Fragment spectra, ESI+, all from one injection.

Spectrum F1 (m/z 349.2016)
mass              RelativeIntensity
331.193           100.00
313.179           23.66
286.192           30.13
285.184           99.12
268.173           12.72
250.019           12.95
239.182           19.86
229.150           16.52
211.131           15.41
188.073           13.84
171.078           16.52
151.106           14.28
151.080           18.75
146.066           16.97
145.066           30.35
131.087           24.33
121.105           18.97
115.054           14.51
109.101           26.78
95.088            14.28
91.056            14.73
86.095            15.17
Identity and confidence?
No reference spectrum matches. No formula scored well. By mass alone: 115.054 C9H7+, 109.101 C8H13+. Eluted at 190 s.

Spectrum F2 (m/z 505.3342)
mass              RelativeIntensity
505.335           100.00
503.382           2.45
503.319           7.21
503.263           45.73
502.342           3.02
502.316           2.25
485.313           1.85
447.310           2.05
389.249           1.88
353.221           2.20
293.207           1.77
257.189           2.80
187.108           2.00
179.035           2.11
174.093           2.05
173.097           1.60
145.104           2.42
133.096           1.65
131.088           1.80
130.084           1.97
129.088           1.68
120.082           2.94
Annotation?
Composition C24H50NaO9+; not identified further. Another ion of the same compound would help confirm this. Eluted at 193 s.

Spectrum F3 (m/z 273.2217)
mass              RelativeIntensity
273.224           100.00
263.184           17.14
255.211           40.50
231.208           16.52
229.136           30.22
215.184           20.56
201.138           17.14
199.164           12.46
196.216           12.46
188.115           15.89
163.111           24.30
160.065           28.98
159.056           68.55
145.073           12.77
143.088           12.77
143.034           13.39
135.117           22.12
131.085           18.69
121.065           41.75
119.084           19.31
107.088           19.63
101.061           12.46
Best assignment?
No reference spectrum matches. No formula scored well. Losses from the precursor: H2O to 255.211. By mass alone: 135.117 C10H15+, 131.085 C10H11+. Eluted at 194 s.

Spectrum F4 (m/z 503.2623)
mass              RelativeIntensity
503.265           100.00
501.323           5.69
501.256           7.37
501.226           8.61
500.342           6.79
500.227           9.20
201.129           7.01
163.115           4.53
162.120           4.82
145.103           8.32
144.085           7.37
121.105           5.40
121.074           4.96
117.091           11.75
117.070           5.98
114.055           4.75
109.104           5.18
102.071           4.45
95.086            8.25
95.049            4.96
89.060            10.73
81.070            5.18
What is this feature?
Best ion formula, uncertain: C26H40NaO8+. Eluted at 194 s.

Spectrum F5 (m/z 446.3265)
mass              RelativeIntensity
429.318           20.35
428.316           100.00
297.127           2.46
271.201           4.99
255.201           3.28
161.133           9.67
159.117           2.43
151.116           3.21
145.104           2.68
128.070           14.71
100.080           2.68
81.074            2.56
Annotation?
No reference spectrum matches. Ranked ion formulas (unconfirmed): C27H44NO4+, score 0.96. Under C27H44NO4+: fragment formulas: 428.316 C27H42NO3+, 161.133 C12H17+, 128.070 C6H10NO2+. Losses from the precursor: H2O to 428.316. Eluted at 194 s.

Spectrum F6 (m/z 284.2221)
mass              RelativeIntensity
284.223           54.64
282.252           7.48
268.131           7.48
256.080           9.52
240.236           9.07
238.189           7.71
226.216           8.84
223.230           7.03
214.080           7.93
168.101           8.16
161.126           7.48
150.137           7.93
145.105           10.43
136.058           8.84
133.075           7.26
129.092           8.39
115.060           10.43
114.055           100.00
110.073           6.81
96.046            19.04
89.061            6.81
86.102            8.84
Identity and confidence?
Best ion formula, uncertain: C16H30NO3+. (p = 0.85). Eluted at 195 s.
Peaks:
114.055 C5H8NO2+ (C11H22O lost)
129.092 C7H13O2+ (C9H17NO lost)
226.216 C14H28NO+ (C2H2O2 lost)
284.223 C16H30NO3+ (precursor)

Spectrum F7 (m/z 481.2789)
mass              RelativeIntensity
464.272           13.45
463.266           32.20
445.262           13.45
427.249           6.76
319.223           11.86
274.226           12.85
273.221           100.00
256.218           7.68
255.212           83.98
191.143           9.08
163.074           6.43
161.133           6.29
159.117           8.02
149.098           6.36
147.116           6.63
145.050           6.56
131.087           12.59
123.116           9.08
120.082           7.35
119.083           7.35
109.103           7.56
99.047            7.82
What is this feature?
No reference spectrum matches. No formula scored well. By mass alone: 161.133 C12H17+, 159.117 C12H15+. Eluted at 196 s.

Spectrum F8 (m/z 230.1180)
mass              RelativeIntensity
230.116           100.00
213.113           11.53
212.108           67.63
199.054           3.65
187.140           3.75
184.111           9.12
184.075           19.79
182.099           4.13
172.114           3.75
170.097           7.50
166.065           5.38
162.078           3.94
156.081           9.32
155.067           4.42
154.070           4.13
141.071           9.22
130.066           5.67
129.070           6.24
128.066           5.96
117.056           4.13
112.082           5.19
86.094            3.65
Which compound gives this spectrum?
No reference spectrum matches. Ranked ion formulas (unconfirmed): C14H16NO2+, score 0.94. Top candidate: [M+H]+ of C14H15NO2. Under C14H16NO2+: fragments: 212.108 C14H14NO+, 184.111 C13H14N+, 170.097 C12H12N+, 166.065 C12H8N+, 156.081 C11H10N+, 141.071 C11H9+, 130.066 C9H8N+, 129.070 C10H9+. Losses from the precursor: H2O to 212.108, CH2O2 to 184.111, C2H4O2 to 170.097. Eluted at 198 s.

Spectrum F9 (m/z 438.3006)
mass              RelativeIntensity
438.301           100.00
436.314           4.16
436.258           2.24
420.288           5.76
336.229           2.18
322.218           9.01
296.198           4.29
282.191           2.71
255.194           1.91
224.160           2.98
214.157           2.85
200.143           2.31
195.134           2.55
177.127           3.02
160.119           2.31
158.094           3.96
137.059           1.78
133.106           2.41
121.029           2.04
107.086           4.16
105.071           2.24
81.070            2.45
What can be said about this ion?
Best ion formula, uncertain: C28H40NO3+. Eluted at 198 s.

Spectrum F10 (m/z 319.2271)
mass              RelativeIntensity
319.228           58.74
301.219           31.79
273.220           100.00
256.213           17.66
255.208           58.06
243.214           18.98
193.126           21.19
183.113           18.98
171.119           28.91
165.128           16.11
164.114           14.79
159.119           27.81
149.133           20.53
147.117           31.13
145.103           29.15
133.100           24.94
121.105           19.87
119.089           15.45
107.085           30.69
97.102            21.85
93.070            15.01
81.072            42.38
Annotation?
Composition C20H31O3+; not identified further. Eluted at 202 s.

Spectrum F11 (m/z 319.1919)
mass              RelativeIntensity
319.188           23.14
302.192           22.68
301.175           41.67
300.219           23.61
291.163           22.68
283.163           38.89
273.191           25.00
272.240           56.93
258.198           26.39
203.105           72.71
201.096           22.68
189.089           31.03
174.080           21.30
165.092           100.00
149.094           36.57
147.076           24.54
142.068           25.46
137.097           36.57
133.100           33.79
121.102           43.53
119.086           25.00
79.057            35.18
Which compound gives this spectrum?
Composition C19H27O4+; not identified further. A better scan would help confirm this. Some main peaks are unassigned, so the spectrum may be mixed. Eluted at 206 s.

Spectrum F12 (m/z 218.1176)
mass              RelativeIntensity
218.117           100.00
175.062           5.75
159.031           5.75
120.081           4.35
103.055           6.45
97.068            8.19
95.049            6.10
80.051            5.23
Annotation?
Best ion formula, uncertain: C13H16NO2+. Eluted at 210 s.

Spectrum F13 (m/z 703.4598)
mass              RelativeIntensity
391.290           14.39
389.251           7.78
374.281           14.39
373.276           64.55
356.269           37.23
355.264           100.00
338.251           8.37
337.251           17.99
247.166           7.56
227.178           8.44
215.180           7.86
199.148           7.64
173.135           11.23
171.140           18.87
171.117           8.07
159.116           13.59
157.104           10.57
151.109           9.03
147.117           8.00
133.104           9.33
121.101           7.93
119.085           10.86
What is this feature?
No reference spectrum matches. No formula scored well. By mass alone: 171.117 C13H15+, 147.117 C11H15+, 121.101 C9H13+, 119.085 C9H11+. Eluted at 222 s.

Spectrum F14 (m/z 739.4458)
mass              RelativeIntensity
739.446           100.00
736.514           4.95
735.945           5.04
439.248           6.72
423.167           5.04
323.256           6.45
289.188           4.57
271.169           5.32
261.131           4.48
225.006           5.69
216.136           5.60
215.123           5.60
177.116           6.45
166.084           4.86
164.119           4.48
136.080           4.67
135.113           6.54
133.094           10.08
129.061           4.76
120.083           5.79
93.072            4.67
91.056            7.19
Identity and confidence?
Best ion formula, uncertain: C34H68NaO15+. Another ion of the same compound would help confirm this. Eluted at 222 s.

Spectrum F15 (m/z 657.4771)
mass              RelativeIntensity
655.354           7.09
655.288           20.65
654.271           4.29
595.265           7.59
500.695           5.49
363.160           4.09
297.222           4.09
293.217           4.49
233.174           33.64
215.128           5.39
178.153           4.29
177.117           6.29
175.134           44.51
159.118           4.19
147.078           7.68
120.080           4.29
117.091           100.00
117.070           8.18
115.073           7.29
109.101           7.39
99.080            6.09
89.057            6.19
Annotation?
Likely PPG (11), CC(O)COC(C)COC(C)COC(C)COC(C)COC(C)COC(C)COC(C)COC(C)COC(C)COC(C)CO (C33H68O12, [M+H]+). Likely class: Organooxygen compounds. (p = 0.82). Eluted at 224 s.
Possible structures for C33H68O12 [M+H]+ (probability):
PPG (11), CC(O)COC(C)COC(C)COC(C)COC(C)COC(C)COC(C)COC(C)COC(C)COC(C)COC(C)CO: 0.82
none of these: 0.18
Peaks:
99.080 C6H11O+
109.101 C8H13+
117.070 C9H9+
117.091 C6H13O2+
159.118 C12H15+
215.128 C11H19O4+
233.174 C12H25O4+
297.222 C21H29O+

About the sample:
Sample origin: Homo sapiens
Acquired on: maXis
Study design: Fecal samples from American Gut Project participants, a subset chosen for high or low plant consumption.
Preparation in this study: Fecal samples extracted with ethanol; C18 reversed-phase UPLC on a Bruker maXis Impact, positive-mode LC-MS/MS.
Extract: ethanol
Method: C18 RP-UPLC, Bruker maXis Impact, positive mode
Material: feces
Dataset: AGP high/low plant consumption subset
